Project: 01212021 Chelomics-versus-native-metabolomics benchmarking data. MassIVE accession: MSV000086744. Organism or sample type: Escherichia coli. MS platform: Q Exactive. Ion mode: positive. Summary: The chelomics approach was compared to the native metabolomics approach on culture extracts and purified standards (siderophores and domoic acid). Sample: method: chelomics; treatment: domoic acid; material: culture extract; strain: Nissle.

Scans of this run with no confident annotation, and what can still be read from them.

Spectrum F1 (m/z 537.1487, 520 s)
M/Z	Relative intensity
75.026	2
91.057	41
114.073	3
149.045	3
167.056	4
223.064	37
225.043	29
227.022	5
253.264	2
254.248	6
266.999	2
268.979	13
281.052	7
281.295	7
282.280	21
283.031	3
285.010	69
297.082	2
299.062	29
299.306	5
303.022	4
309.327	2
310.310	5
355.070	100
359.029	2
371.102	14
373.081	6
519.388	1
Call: Likely siloxane background ion.

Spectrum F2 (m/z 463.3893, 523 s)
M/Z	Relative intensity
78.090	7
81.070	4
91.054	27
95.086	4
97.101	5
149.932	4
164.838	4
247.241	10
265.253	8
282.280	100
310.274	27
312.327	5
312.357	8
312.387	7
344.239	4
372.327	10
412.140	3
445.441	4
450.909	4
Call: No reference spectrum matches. Formula candidates: C28H51N2O3+ 0.88. If right, neutral C28H50N2O3, [M+H]+. Under C28H51N2O3+: assigned ions: 372.327 C25H42NO+, 312.327 C20H42NO+, 310.274 C19H36NO2+, 282.280 C18H36NO+, 265.253 C18H33O+, 247.241 C18H31+, 97.101 C7H13+, 91.054 C7H7+. Precursor loses C3H9NO2 to 372.327.

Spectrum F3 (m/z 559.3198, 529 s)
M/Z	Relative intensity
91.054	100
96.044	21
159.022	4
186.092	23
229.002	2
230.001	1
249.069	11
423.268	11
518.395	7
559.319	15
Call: Tentative composition C31H47N2O5S+.
Assigned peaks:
559.319: precursor
423.268: C23H39N2O3S+
186.092: C12H12NO+
96.044: C5H6NO+
91.054: C7H7+
